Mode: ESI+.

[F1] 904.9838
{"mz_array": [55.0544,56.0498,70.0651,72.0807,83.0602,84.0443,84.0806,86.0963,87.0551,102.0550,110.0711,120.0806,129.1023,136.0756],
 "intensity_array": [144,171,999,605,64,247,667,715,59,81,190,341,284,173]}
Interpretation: Low-mass fragments fit 136.0756 C8H10NO+, 129.1023 C6H13N2O+, 120.0806 C8H10N+, 110.0711 C5H8N3+, 102.0550 C4H8NO2+, 87.0551 C3H7N2O+, 86.0963 C5H12N+, 84.0806 C5H10N+, 84.0443 C4H6NO+, 83.0602 C4H7N2+, 72.0807 C4H10N+, 70.0651 C4H8N+, 56.0498 C3H6N+, 55.0544 C4H7+. Retention time: 296 s.

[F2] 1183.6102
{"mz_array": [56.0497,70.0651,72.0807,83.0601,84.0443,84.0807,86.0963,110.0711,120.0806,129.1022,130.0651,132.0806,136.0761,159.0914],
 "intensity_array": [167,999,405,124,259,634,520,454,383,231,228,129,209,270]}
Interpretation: Low-mass fragments fit 159.0914 C10H11N2+, 136.0761 C8H10NO+, 132.0806 C9H10N+, 130.0651 C9H8N+, 129.1022 C6H13N2O+, 120.0806 C8H10N+, 110.0711 C5H8N3+, 86.0963 C5H12N+, 84.0807 C5H10N+, 84.0443 C4H6NO+, 83.0601 C4H7N2+, 72.0807 C4H10N+, 70.0651 C4H8N+, 56.0497 C3H6N+. Retention time: 290 s.

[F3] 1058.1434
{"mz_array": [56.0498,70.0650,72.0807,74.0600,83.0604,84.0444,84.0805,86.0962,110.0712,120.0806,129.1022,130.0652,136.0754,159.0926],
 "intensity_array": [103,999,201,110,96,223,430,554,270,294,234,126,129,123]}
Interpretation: Low-mass fragments fit 136.0754 C8H10NO+, 130.0652 C9H8N+, 129.1022 C6H13N2O+, 120.0806 C8H10N+, 110.0712 C5H8N3+, 86.0962 C5H12N+, 84.0805 C5H10N+, 84.0444 C4H6NO+, 83.0604 C4H7N2+, 74.0600 C3H8NO+, 72.0807 C4H10N+, 70.0650 C4H8N+, 56.0498 C3H6N+. Retention time: 290 s.

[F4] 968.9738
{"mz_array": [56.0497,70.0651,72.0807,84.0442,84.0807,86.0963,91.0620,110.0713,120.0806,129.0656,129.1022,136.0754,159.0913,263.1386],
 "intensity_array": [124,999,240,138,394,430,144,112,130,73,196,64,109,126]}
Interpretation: Low-mass fragments fit 159.0913 C10H11N2+, 136.0754 C8H10NO+, 129.1022 C6H13N2O+, 129.0656 C5H9N2O2+, 120.0806 C8H10N+, 110.0713 C5H8N3+, 86.0963 C5H12N+, 84.0807 C5H10N+, 84.0442 C4H6NO+, 72.0807 C4H10N+, 70.0651 C4H8N+, 56.0497 C3H6N+. Retention time: 294 s.

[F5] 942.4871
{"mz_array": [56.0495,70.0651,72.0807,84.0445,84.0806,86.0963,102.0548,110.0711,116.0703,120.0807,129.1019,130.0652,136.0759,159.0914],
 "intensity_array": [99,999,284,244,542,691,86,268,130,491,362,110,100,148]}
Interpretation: Low-mass fragments fit 159.0914 C10H11N2+, 136.0759 C8H10NO+, 130.0652 C9H8N+, 129.1019 C6H13N2O+, 120.0807 C8H10N+, 116.0703 C5H10NO2+, 110.0711 C5H8N3+, 102.0548 C4H8NO2+, 86.0963 C5H12N+, 84.0806 C5H10N+, 84.0445 C4H6NO+, 72.0807 C4H10N+, 70.0651 C4H8N+, 56.0495 C3H6N+. Retention time: 292 s.

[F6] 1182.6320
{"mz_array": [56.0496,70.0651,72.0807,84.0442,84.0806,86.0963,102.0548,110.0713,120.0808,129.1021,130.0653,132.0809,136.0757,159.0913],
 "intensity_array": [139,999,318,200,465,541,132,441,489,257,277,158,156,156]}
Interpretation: Low-mass fragments fit 159.0913 C10H11N2+, 136.0757 C8H10NO+, 132.0809 C9H10N+, 130.0653 C9H8N+, 129.1021 C6H13N2O+, 120.0808 C8H10N+, 110.0713 C5H8N3+, 102.0548 C4H8NO2+, 86.0963 C5H12N+, 84.0806 C5H10N+, 84.0442 C4H6NO+, 72.0807 C4H10N+, 70.0651 C4H8N+, 56.0496 C3H6N+. Retention time: 290 s.

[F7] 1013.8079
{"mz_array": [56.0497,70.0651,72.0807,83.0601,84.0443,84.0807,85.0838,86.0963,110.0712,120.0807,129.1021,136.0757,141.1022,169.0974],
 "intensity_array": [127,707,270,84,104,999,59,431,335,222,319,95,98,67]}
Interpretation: Low-mass fragments fit 169.0974 C8H13N2O2+, 141.1022 C7H13N2O+, 136.0757 C8H10NO+, 129.1021 C6H13N2O+, 120.0807 C8H10N+, 110.0712 C5H8N3+, 86.0963 C5H12N+, 84.0807 C5H10N+, 84.0443 C4H6NO+, 83.0601 C4H7N2+, 72.0807 C4H10N+, 70.0651 C4H8N+, 56.0497 C3H6N+. Retention time: 289 s.

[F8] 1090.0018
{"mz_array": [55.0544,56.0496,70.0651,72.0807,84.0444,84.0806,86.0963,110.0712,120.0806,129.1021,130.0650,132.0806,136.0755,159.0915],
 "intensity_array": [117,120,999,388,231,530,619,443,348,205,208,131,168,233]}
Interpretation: Low-mass fragments fit 159.0915 C10H11N2+, 136.0755 C8H10NO+, 132.0806 C9H10N+, 130.0650 C9H8N+, 129.1021 C6H13N2O+, 120.0806 C8H10N+, 110.0712 C5H8N3+, 86.0963 C5H12N+, 84.0806 C5H10N+, 84.0444 C4H6NO+, 72.0807 C4H10N+, 70.0651 C4H8N+, 56.0496 C3H6N+, 55.0544 C4H7+. Retention time: 290 s.

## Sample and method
Sample origin: Mus musculus
Acquired on: Q Exactive
Material: duodenum
Genotype: Baat knockout
Extract: 70% methanol
Study: BAAT knockout mouse metabolome
Accession: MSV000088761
